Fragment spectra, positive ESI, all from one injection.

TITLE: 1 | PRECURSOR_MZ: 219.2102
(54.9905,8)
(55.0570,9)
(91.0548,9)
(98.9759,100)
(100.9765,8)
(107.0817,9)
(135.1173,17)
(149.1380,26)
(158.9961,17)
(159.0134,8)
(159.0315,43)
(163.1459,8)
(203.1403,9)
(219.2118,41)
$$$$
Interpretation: Fragments with one fitting formula: 135.1173 C10H15+, 91.0548 C7H7+. No formula scored well. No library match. RT = 656 s

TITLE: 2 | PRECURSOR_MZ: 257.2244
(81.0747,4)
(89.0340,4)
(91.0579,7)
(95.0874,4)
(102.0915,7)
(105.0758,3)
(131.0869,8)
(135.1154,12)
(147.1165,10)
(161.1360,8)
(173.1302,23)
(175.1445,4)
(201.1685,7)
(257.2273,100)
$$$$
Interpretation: Fragments with one fitting formula: 147.1165 C11H15+. No formula scored well. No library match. RT = 656 s

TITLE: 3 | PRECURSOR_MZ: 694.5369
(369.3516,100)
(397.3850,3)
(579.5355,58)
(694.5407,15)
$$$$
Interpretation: Tentatively the lipid PA 34:0 (C37H73O8P, [M+NH4]+). Confidence 0.68. RT = 662 s.
Peak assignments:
694.5407 C37H77NO8P+ (precursor)
369.3516 C27H45+

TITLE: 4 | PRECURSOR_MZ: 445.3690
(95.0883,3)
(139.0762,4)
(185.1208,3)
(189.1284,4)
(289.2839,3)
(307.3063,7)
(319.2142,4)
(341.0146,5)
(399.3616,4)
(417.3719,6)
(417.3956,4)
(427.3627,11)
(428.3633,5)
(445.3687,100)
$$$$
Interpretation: Best ion formula, uncertain: C29H49O3+. RT = 667 s

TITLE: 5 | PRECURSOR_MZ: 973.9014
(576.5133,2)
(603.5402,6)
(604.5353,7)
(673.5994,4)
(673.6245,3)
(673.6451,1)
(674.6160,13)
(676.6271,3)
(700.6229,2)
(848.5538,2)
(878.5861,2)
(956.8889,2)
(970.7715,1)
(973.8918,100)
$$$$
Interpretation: Ion formula C62H118NO6+; adduct and structure open. Likely class: Glycerolipids. The selected precursor is its M+1 isotope peak. Confidence 0.97. RT = 668 s

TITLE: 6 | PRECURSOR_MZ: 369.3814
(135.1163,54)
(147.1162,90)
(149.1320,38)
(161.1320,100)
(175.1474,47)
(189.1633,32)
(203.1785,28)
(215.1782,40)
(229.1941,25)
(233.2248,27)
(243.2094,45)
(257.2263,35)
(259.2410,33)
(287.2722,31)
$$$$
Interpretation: Fragments with one fitting formula: 161.1320 C12H17+, 149.1320 C11H17+, 147.1162 C11H15+, 135.1163 C10H15+. No formula scored well. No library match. RT = 669 s

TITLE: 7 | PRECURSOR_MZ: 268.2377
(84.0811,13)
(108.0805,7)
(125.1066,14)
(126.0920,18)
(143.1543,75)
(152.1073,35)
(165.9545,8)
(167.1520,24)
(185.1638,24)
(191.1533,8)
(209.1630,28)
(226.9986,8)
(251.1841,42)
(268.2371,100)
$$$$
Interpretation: Precursor loses C3H9N to 209.1630. Fragments with one fitting formula: 152.1073 C9H14NO+, 143.1543 C8H19N2+, 126.0920 C7H12NO+, 125.1066 C7H13N2+, 108.0805 C7H10N+, 84.0811 C5H10N+. No formula scored well. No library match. RT = 725 s

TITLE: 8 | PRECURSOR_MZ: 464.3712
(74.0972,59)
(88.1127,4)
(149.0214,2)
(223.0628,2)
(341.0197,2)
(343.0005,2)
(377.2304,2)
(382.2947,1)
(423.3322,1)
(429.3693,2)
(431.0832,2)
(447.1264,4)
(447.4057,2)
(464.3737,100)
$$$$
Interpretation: Fragments with one fitting formula: 88.1127 C5H14N+, 74.0972 C4H12N+. No formula scored well. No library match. RT = 748 s

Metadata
This injection: method: positive mode QTOF lipidomics; run type: pooled QC
Study: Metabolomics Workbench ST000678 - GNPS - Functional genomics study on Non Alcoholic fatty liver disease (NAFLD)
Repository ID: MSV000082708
